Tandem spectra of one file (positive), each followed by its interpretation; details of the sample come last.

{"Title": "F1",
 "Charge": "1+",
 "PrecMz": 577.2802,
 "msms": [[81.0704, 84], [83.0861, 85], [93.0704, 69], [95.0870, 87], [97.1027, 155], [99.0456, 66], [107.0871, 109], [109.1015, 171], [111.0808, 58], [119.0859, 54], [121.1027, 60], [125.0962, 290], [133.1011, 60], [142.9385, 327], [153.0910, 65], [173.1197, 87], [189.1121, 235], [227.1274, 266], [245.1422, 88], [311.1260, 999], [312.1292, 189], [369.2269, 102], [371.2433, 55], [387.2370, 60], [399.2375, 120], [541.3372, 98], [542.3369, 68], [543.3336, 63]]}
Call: By mass alone: 133.1011 C10H13+, 125.0962 C8H13O+, 119.0859 C9H11+, 111.0808 C7H11O+, 109.1015 C8H13+, 93.0704 C7H9+, 83.0861 C6H11+, 81.0704 C6H9+. It comes off at 300 s.

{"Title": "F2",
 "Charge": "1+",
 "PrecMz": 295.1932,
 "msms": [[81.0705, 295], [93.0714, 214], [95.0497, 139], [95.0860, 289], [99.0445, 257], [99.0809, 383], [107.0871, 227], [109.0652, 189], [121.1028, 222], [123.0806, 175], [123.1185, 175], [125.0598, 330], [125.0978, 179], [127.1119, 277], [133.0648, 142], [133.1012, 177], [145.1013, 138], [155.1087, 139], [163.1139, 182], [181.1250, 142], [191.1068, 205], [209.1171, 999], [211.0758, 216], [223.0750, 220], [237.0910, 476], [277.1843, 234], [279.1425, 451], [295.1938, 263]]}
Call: By mass alone: 145.1013 C11H13+, 133.1012 C10H13+, 95.0860 C7H11+, 95.0497 C6H7O+, 81.0705 C6H9+. It comes off at 211 s.

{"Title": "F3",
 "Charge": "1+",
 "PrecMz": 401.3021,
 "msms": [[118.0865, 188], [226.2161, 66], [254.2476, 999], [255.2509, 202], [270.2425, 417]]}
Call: By mass alone: 118.0865 C5H12NO2+. Formula candidates: C21H41N2O5+, score 0.13. It comes off at 266 s.

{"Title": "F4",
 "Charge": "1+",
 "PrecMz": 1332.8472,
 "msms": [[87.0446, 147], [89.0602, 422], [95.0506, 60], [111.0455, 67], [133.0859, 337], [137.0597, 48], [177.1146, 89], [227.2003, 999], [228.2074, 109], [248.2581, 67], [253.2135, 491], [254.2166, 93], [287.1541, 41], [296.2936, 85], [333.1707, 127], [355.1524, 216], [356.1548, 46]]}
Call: By mass alone: 133.0859 C6H13O3+, 89.0602 C4H9O2+, 87.0446 C4H7O2+. It comes off at 310 s.

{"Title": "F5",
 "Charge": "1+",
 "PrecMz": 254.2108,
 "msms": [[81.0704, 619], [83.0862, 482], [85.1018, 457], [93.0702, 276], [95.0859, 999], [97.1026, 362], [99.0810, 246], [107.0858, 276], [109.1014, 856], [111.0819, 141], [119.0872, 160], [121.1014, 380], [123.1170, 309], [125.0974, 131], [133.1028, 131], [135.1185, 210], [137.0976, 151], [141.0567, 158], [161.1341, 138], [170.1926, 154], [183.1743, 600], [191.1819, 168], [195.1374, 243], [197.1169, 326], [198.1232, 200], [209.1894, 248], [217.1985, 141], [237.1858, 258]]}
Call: Precursor loses CH3NO to 209.1894, C3H9N to 195.1374. Formula candidates: C15H28NO2+, score 0.87. If C15H28NO2+: peaks explained: 237.1858 C15H25O2+, 209.1894 C14H25O+, 195.1374 C12H19O2+, 183.1743 C12H23O+, 123.1170 C9H15+, 121.1014 C9H13+, 109.1014 C8H13+, 107.0858 C8H11+, 99.0810 C6H11O+, 95.0859 C7H11+, 93.0702 C7H9+, 85.1018 C6H13+, 83.0862 C6H11+, 81.0704 C6H9+. It comes off at 302 s.

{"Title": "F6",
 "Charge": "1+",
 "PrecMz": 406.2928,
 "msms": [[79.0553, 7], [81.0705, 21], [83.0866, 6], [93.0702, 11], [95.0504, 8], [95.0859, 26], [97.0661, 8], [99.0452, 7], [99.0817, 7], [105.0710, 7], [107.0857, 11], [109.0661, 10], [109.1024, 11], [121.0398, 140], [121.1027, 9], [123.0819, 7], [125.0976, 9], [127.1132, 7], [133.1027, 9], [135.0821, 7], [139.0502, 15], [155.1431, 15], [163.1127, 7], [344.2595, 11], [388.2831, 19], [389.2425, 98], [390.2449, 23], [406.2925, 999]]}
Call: Precursor loses H2O to 388.2831. By mass alone: 155.1431 C10H19O+, 139.0502 C6H7N2O2+, 107.0857 C8H11+, 95.0859 C7H11+, 93.0702 C7H9+, 81.0705 C6H9+. It comes off at 287 s.

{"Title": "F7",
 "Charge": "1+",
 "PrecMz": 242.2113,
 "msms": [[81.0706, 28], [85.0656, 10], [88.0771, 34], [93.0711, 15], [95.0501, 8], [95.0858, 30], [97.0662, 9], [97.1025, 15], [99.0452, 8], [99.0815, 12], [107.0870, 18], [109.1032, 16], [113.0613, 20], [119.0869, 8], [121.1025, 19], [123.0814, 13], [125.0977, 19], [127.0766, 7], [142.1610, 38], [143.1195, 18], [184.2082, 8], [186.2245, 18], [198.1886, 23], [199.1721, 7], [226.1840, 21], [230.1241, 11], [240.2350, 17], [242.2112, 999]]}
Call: Ion formula C14H28NO2+; adduct and structure open. This scan alone may not settle the call. It comes off at 251 s.

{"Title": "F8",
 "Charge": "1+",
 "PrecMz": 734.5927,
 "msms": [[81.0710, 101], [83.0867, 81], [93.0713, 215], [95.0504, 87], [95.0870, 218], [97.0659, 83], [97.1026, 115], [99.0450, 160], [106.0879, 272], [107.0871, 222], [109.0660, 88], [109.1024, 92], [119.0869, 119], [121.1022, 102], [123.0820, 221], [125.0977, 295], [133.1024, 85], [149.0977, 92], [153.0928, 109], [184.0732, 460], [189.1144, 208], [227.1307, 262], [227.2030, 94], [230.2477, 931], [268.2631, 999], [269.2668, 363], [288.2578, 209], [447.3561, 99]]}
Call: No confident match or formula. It comes off at 294 s.

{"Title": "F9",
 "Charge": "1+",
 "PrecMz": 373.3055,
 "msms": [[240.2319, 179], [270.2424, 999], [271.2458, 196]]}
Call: Formula candidates: C20H41N2O4+, score 0.70. Top candidate: [M+H]+ of C20H40N2O4. If C20H41N2O4+: peaks explained: 270.2424 C16H32NO2+, 240.2319 C15H30NO+. It comes off at 262 s.

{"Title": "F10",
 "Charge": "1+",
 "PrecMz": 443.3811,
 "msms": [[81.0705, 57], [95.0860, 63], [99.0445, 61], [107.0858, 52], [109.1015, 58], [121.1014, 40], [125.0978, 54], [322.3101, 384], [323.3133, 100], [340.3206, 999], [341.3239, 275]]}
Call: Best ion formula, uncertain: C25H51N2O4+. It comes off at 288 s.
Chance of each structure for C25H50N2O4 [M+H]+: CCCCCCC(O)CCCCCCCCCCC(=O)NCCC[N+](C)(C)CC(=O)[O-] (in silico) (0.10) | CCCCCCCCCCCCCCCC(O)CC(=O)NCCC[N+](C)(C)CC(=O)[O-] (in silico) (0.04) | not listed (0.86)
Fragment ions: 81.0705 C6H9+ | 95.0860 C7H11+ | 99.0445 C5H7O2+ | 107.0858 C8H11+ | 109.1015 C8H13+ | 121.1014 C9H13+ | 322.3101 C21H40NO+ | 340.3206 C21H42NO2+

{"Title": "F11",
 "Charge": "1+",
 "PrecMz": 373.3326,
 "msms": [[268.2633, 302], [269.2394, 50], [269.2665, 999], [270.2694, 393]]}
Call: Best ion formula, uncertain: C21H43N2O3+. The selected precursor is its M+2 isotope peak. It comes off at 293 s.

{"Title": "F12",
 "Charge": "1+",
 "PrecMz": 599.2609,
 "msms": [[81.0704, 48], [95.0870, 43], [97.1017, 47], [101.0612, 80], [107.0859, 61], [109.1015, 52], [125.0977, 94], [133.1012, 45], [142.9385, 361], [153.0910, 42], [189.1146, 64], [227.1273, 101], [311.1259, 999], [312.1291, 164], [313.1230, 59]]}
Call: Best ion formula, uncertain: C34H40NaO8+. It comes off at 299 s.
Fragment ions: 81.0704 C6H9+ | 97.1017 C7H13+ | 107.0859 C8H11+ | 109.1015 C8H13+ | 133.1012 C10H13+ | 153.0910 C9H13O2+ | 227.1273 C12H19O4+ | 311.1259 C17H20NaO4+ | 313.1230 C22H17O2+

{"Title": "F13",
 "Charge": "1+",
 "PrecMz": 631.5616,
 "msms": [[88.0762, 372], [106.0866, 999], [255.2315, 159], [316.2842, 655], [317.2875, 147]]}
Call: Best ion formula, uncertain: C36H75N2O6+. Another ion of the same compound would help confirm this. It comes off at 317 s.
Fragment ions: 88.0762 C4H10NO+ | 106.0866 C4H12NO2+ | 255.2315 C16H31O2+ | 316.2842 C18H38NO3+

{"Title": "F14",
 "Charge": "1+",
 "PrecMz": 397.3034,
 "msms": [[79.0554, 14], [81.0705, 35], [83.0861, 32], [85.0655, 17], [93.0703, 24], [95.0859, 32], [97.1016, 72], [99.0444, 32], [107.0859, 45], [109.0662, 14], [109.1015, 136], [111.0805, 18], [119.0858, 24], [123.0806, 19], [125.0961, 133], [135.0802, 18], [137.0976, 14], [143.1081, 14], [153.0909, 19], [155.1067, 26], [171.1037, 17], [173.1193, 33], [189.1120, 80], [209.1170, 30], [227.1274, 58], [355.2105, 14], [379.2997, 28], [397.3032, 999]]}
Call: Likely formula C20H42N2O4 ([M+Na]+, ion C20H42N2NaO4+). Another ion of the same compound would help confirm this. It comes off at 255 s.
Fragment ions: 81.0705 C6H9+ | 83.0861 C6H11+ | 85.0655 C5H9O+ | 93.0703 C7H9+ | 95.0859 C7H11+ | 97.1016 C7H13+ | 99.0444 C5H7O2+ | 107.0859 C8H11+ | 109.1015 C8H13+ | 111.0805 C7H11O+ | 119.0858 C9H11+ | 123.0806 C8H11O+ | 125.0961 C8H13O+ | 135.0802 C9H11O+ | 153.0909 C9H13O2+ | 155.1067 C9H15O2+ | 173.1193 C12H15N+• | 189.1120 C9H17O4+ | 209.1170 C12H17O3+ | 397.3032 precursor

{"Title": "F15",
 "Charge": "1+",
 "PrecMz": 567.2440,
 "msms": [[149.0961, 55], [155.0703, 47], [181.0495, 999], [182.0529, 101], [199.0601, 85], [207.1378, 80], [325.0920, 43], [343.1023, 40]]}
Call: Best ion formula, uncertain: C28H39O12+. It comes off at 175 s.
Fragment ions: 149.0961 C10H13O+ | 155.0703 C8H11O3+ | 181.0495 C9H9O4+ | 199.0601 C9H11O5+ | 207.1378 C13H19O2+ | 325.0920 C15H17O8+ | 343.1023 C15H19O9+

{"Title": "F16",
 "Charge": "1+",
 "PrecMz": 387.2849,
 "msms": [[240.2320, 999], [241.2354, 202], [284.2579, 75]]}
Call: Best ion formula, uncertain: C20H39N2O5+. It comes off at 254 s.
Fragment ions: 240.2320 C15H30NO+ | 284.2579 C17H34NO2+

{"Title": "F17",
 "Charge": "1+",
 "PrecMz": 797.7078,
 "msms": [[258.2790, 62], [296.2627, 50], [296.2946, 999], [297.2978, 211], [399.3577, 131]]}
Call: Tentatively pendecamaine, CCCCCCCCCCCCCCCC(=O)NCCC[N+](C)(C)CC(=O)[O-] or a related isomer (C23H46N2O3, [2M+H]+). Another ion of the same compound would help confirm this. It comes off at 313 s.
Fragment ions: 258.2790 C16H36NO+ | 296.2946 C19H38NO+ | 399.3577 C23H47N2O3+

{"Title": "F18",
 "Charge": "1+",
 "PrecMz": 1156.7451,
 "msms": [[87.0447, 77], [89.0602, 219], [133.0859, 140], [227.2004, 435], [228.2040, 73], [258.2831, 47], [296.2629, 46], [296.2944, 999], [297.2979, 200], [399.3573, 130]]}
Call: By mass alone: 133.0859 C6H13O3+, 89.0602 C4H9O2+, 87.0447 C4H7O2+. It comes off at 312 s.

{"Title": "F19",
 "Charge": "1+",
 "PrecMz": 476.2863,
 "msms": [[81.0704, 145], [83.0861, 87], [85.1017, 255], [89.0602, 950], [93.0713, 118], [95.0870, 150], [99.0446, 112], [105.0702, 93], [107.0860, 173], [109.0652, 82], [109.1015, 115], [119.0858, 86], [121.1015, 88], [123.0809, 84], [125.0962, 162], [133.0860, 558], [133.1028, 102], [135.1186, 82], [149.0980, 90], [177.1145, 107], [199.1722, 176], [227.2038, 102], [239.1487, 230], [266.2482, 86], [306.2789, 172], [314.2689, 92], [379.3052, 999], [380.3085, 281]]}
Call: Best ion formula, uncertain: C20H46NO9S+. It comes off at 300 s.
Chance of each structure for C20H42O9S [M+NH4]+: CCCCCCCCCCOCCOCCOCCOCCOCCOS(=O)(=O)O (0.39) | not listed (0.61)
Fragment ions: 81.0704 C6H9+ | 83.0861 C6H11+ | 85.1017 C6H13+ | 89.0602 C4H9O2+ | 99.0446 C5H7O2+ | 105.0702 C8H9+ | 107.0860 C8H11+ | 109.0652 C7H9O+ | 109.1015 C8H13+ | 119.0858 C9H11+ | 121.1015 C9H13+ | 123.0809 C8H11O+ | 125.0962 C8H13O+ | 133.0860 C6H13O3+ | 177.1145 C11H15NO+• | 239.1487 C10H23O6+ | 266.2482 C17H32NO+ | 314.2689 C18H36NO3+ | 379.3052 C20H43O6+ loss of H3NO3S

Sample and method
Listed for the study as a whole: Homo sapiens, environmental samples
Mass spectrometer: Orbitrap (Q-Exactive)
Preparation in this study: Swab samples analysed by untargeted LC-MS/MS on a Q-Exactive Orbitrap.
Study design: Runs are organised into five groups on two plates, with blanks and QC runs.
Run details: material: swab
